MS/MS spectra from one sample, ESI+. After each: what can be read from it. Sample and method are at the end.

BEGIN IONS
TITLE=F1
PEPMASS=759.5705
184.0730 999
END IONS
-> A weak lead: PC 34:2, C42H80NO8P, [M+H]+. The selected precursor is its M+1 isotope peak. Retention 18.2 min. Energy setting: 27.5.

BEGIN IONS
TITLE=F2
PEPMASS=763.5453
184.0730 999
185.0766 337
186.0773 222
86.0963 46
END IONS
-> Ion formula probably C44H77NO7P+. Likely class: Glycerophospholipids. The selected precursor is its M+1 isotope peak. The spectrum may be mixed. Retention 18.2 min. Energy setting: 27.5.

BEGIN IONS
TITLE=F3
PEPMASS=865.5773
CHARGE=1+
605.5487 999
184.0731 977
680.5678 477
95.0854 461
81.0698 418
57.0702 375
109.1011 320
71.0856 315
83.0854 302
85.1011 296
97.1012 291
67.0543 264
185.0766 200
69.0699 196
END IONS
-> Low-mass fragments fit 109.1011 C8H13+, 97.1012 C7H13+, 95.0854 C7H11+, 85.1011 C6H13+, 83.0854 C6H11+, 81.0698 C6H9+, 71.0856 C5H11+, 69.0699 C5H9+, 67.0543 C5H7+, 57.0702 C4H9+. Formula: undetermined. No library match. Retention 18.2 min. Energy setting: 27.5.

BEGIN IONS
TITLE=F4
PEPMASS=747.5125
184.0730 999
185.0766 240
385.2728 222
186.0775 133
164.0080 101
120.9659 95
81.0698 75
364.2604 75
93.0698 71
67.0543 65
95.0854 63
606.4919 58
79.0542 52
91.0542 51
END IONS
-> Low-mass fragments fit 95.0854 C7H11+, 93.0698 C7H9+, 91.0542 C7H7+, 81.0698 C6H9+, 79.0542 C6H7+, 67.0543 C5H7+. Formula: undetermined. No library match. Retention 18.3 min. Energy setting: 27.5.

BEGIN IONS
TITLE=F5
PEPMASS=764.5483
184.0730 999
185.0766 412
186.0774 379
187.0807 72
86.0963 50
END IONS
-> Ion formula probably C44H77NO7P+. The selected precursor is its M+2 isotope peak. The spectrum may be mixed. Retention 18.3 min. Energy setting: 27.5.

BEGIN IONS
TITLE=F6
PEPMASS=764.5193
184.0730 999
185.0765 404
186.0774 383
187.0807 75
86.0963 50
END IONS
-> Ion formula probably C43H75NO8P+. The spectrum may be mixed. Retention 18.3 min. Energy setting: 27.5.
Annotated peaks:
86.0963 C5H12N+

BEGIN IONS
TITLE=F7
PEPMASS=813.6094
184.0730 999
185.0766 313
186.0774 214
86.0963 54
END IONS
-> Ion formula probably C45H86N2O8P+. Another ion of the same compound would help confirm this. Retention 18.3 min. Energy setting: 27.5.
Annotated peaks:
86.0963 C5H12N+

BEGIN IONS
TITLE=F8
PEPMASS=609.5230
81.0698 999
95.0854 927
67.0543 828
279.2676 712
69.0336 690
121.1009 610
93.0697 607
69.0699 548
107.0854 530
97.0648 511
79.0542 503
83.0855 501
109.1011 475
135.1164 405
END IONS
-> Ion formula probably C41H69O3+. Another ion of the same compound would help confirm this. Retention 18.3 min. Energy setting: 27.5.
Annotated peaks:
279.2676 C19H35O+
135.1164 C10H15+
121.1009 C9H13+
109.1011 C8H13+
107.0854 C8H11+
97.0648 C6H9O+
95.0854 C7H11+
93.0697 C7H9+
83.0855 C6H11+
81.0698 C6H9+
79.0542 C6H7+
69.0699 C5H9+
69.0336 C4H5O+
67.0543 C5H7+

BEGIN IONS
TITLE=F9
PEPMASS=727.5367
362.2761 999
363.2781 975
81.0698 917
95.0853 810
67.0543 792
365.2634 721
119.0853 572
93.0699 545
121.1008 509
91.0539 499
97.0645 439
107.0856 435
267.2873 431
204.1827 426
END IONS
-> Low-mass fragments fit 121.1008 C9H13+, 119.0853 C9H11+, 107.0856 C8H11+, 97.0645 C6H9O+, 95.0853 C7H11+, 93.0699 C7H9+, 91.0539 C7H7+, 81.0698 C6H9+, 67.0543 C5H7+. Tentative formulas, best first: C40H76N2O7P+ (96% of fragment height). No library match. Retention 18.3 min. Energy setting: 27.5.

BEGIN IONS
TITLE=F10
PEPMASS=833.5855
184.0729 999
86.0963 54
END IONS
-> Composition C46H84NNaO8P+; not identified further. Likely class: Glycerophospholipids. The selected precursor is its M+1 isotope peak. Retention 18.4 min. Energy setting: 27.5.

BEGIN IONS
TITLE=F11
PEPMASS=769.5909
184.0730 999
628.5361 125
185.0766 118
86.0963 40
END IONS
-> Likely the lipid PC O-36:4 (C44H82NO7P, [M+H]+). The selected precursor is its M+1 isotope peak. Retention 18.4 min. Energy setting: 27.5.

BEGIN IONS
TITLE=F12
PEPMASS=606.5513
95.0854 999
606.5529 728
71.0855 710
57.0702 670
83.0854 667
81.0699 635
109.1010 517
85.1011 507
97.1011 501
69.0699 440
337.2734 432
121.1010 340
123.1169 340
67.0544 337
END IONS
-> Low-mass fragments fit 123.1169 C9H15+, 121.1010 C9H13+, 109.1010 C8H13+, 97.1011 C7H13+, 95.0854 C7H11+, 85.1011 C6H13+, 83.0854 C6H11+, 81.0699 C6H9+, 71.0855 C5H11+, 69.0699 C5H9+, 67.0544 C5H7+, 57.0702 C4H9+. Formula: undetermined. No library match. Retention 18.4 min. Energy setting: 27.5.

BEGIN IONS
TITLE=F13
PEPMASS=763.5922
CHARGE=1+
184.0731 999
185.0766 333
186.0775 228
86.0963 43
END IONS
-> Ion formula probably C41H84N2O8P+. Retention 18.4 min. Energy setting: 27.5.
Annotated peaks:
86.0963 C5H12N+

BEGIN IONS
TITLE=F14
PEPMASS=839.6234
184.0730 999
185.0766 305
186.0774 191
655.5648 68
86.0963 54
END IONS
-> Ion formula probably C47H88N2O8P+. Another ion of the same compound would help confirm this. Retention 18.4 min. Energy setting: 27.5.
Annotated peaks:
655.5648 C43H75O4+
86.0963 C5H12N+

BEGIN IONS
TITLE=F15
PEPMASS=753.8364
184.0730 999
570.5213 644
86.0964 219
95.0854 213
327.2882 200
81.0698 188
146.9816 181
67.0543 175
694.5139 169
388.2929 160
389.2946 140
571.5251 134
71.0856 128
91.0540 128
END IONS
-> Low-mass fragments fit 95.0854 C7H11+, 91.0540 C7H7+, 86.0964 C5H12N+, 81.0698 C6H9+, 71.0856 C5H11+, 67.0543 C5H7+. Formula: undetermined. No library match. The spectrum may be mixed. Retention 18.4 min. Energy setting: 27.5.

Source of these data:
Mass spectrometer: Thermo Q Exactive Orbitrap
This injection: run type: pooled QC; method: positive mode; chromatography: Reversed phase; Imtakt Cadenza CD-C18 (150 x 2.1mm, 3um); sample source: Heart; material: Heart; treatment: Control Diet
Title: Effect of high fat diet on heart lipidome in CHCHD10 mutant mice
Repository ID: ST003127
